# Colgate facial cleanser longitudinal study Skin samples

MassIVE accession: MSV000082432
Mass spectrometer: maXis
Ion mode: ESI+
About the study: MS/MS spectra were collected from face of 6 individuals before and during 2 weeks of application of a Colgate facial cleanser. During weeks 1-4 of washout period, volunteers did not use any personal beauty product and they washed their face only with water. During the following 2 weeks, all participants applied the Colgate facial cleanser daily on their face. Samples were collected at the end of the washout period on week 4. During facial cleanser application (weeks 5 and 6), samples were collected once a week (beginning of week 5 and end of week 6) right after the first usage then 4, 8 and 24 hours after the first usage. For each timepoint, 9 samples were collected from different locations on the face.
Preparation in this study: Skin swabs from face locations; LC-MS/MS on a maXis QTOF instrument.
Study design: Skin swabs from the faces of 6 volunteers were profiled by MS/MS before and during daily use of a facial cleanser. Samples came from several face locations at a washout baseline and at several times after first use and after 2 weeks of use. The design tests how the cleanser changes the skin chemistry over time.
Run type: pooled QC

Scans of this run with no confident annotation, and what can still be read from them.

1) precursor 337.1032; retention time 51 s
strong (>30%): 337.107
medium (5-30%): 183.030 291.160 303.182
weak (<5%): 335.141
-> Tentative composition C18H18NaO5+. This ion alone may not settle the call.

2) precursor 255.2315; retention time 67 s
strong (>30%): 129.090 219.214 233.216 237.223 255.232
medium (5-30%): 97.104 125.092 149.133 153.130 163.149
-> Ion formula C16H31O2+; adduct and structure open.

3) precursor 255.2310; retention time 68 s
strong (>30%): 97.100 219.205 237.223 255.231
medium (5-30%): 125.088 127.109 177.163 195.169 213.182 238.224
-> Likely formula C16H30O2 ([M+H]+, ion C16H31O2+). Some main peaks are unassigned, so the spectrum may be mixed.

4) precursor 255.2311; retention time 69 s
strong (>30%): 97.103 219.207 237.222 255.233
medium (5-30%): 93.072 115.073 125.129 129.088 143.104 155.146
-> Likely formula C16H30O2 ([M+H]+, ion C16H31O2+).

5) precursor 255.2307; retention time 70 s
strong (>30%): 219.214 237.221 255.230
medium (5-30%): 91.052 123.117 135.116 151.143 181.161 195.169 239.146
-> Likely formula C16H30O2 ([M+H]+, ion C16H31O2+).

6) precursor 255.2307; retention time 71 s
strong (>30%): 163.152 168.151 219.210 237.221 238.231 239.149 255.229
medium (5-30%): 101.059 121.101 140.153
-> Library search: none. Formula: undetermined. Losses from the precursor: H2O to 237.221, 2 H2O to 219.210.

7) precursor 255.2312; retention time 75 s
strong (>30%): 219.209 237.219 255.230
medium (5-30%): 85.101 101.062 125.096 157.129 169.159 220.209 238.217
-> Likely formula C16H30O2 ([M+H]+, ion C16H31O2+).
Fragment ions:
255.230 = C16H31O2+ precursor
237.219 = C16H29O+ (loss of H2O)
219.209 = C16H27+ (loss of 2 H2O)
169.159 = C11H21O+ (loss of C5H10O)
125.096 = C8H13O+ (loss of C8H18O)
85.101 = C6H13+ (loss of C10H18O2)

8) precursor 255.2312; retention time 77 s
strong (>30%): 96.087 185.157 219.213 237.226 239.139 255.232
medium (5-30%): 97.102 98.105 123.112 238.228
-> Likely formula C16H30O2 ([M+H]+, ion C16H31O2+). Some main peaks are unassigned, so the spectrum may be mixed.

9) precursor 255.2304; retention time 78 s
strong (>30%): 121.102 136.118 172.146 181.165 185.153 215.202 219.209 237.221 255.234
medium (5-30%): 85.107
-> Likely formula C16H30O2 ([M+H]+, ion C16H31O2+).
Fragment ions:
255.234 = C16H31O2+ precursor
237.221 = C16H29O+ (loss of H2O)
219.209 = C16H27+ (loss of 2 H2O)
215.202 = C13H27O2+ (loss of C3H4)
185.153 = C11H21O2+ (loss of C5H10)
121.102 = C9H13+ (loss of C7H18O2)

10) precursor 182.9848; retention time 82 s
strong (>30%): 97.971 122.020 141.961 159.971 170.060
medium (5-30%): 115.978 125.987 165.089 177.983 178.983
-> Reads as inorganic or metal-containing ion.

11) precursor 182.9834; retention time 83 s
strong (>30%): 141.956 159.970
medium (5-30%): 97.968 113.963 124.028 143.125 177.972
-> Reads as inorganic or metal-containing ion.

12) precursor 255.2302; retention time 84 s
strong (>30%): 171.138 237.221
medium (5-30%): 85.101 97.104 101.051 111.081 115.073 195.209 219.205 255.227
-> Likely formula C16H30O2 ([M+H]+, ion C16H31O2+). Likely class: Lactones.
Fragment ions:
237.221 = C16H29O+ (loss of H2O)
195.209 = C14H27+ (loss of C2H4O2)
171.138 = C10H19O2+ (loss of C6H12)
111.081 = C7H11O+ (loss of C9H20O)
85.101 = C6H13+ (loss of C10H18O2)
Ranked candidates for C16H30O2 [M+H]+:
0.14 6-(8-methyldecyl)oxan-2-one, CCC(C)CCCCCCCC1CCCC(=O)O1
0.12 4-(11-methyldodecyl)oxetan-2-one, CC(C)CCCCCCCCCCC1CC(=O)O1
0.74 none of these

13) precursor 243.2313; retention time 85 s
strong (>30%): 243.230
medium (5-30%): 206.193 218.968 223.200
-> Tentative composition C15H31O2+.

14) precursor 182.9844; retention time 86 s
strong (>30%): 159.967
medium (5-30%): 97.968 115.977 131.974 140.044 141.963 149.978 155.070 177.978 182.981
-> Reads as inorganic or metal-containing ion.

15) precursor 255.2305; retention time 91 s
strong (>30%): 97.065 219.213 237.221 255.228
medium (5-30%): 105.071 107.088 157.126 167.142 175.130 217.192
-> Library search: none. Formula: undetermined. Losses from the precursor: H2O to 237.221.

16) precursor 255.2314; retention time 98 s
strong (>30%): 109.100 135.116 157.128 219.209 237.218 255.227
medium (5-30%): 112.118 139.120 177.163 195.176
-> Likely formula C16H30O2 ([M+H]+, ion C16H31O2+).

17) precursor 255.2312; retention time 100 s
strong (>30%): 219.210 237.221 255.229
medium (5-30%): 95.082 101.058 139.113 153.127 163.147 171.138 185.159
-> Likely formula C16H30O2 ([M+H]+, ion C16H31O2+).
Fragment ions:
255.229 = C16H31O2+ precursor
237.221 = C16H29O+ (loss of H2O)
219.210 = C16H27+ (loss of 2 H2O)
171.138 = C10H19O2+ (loss of C6H12)
153.127 = C10H17O+ (loss of C6H14O)
101.058 = C5H9O2+ (loss of C11H22)

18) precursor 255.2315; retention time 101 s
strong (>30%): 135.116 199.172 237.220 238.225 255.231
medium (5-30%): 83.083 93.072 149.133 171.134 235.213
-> Ion formula C16H31O2+; adduct and structure open. Some main peaks are unassigned, so the spectrum may be mixed.

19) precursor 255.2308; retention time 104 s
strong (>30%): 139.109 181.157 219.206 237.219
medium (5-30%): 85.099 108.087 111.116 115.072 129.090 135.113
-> Likely formula C16H30O2 ([M+H]+, ion C16H31O2+). Some main peaks are unassigned, so the spectrum may be mixed.

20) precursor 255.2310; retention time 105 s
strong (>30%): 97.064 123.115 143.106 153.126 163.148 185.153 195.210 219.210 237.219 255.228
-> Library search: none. Formula: undetermined. Losses from the precursor: 2 H2O to 219.210, C2H4O2 to 195.210.

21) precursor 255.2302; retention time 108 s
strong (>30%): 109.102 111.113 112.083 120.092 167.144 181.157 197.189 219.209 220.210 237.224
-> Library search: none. Formula: undetermined. Losses from the precursor: 2 H2O to 219.209. Low-mass fragments fit 109.102 C8H13+.

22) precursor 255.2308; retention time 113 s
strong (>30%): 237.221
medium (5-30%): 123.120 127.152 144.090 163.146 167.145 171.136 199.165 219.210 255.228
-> Likely formula C16H30O2 ([M+H]+, ion C16H31O2+).

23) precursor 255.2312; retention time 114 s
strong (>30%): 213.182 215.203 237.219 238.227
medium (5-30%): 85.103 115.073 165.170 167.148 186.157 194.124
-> Likely formula C16H30O2 ([M+H]+, ion C16H31O2+). Some main peaks are unassigned, so the spectrum may be mixed.

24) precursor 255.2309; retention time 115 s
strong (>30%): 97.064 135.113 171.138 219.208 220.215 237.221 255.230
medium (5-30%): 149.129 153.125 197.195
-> Likely formula C16H30O2 ([M+H]+, ion C16H31O2+). Some main peaks are unassigned, so the spectrum may be mixed.

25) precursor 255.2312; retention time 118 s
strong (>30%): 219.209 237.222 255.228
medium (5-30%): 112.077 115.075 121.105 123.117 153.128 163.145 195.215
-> Likely formula C16H30O2 ([M+H]+, ion C16H31O2+).
Fragment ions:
237.222 = C16H29O+ (loss of H2O)
219.209 = C16H27+ (loss of 2 H2O)
153.128 = C10H17O+ (loss of C6H14O)
123.117 = C9H15+ (loss of C7H16O2)
115.075 = C6H11O2+ (loss of C10H20)

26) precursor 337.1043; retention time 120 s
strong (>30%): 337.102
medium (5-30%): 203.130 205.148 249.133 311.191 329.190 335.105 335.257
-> Tentative composition C18H18NaO5+. This ion alone may not settle the call.

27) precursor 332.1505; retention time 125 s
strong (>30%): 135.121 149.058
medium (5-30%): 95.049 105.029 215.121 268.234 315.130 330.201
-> Tentative composition C18H22NO5+. Some main peaks are unassigned, so the spectrum may be mixed.

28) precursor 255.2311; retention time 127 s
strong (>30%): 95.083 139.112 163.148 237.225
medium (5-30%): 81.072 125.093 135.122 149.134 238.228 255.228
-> Likely formula C16H30O2 ([M+H]+, ion C16H31O2+). Some main peaks are unassigned, so the spectrum may be mixed.

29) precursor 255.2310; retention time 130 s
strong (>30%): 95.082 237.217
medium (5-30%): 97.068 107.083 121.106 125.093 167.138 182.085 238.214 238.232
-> Tentative composition C16H31O2+. Some main peaks are unassigned, so the spectrum may be mixed.

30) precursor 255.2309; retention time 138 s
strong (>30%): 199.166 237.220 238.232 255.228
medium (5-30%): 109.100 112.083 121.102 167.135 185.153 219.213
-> Likely formula C16H30O2 ([M+H]+, ion C16H31O2+).

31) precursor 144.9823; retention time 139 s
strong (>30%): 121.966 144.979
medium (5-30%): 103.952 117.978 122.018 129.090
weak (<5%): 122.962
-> Reads as inorganic or metal-containing ion.

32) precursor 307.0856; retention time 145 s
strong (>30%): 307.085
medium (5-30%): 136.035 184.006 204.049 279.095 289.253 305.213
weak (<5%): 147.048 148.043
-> Likely formula C13H14N4O3S ([M+H]+, ion C13H15N4O3S+). This scan alone may not settle the call.
Fragment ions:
307.085 = C13H15N4O3S+ precursor
204.049 = C11H10NOS+ (loss of C2H5N3O2)
184.006 = C7H6NO3S+ (loss of C6H9N3)
148.043 = C5H10NO2S+ (loss of C8H5N3O)
147.048 = C6H11O2S+ (loss of C7H4N4O)
Ranked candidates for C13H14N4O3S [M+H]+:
0.07 C=Nc1ccc(S(=O)(=O)Nc2nc(C)cc(C)n2)cc1O (in silico)
0.06 Cc1cc(C)nc(NS(=O)(=O)c2ccc(NC=O)cc2)n1
0.03 formylsulfamethin, Cc1cc(NS(=O)(=O)c2ccc(NC=O)cc2)nc(C)n1
0.84 none of these

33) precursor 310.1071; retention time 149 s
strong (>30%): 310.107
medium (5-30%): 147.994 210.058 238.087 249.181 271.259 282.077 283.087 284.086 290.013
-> Tentative composition C18H16NO4+.

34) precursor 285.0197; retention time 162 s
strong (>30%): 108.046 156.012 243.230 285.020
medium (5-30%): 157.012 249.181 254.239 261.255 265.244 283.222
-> Tentatively Sulfaclozine, Nc1ccc(S(=O)(=O)Nc2cncc(Cl)n2)cc1 (C10H9ClN4O2S, [M+H]+).
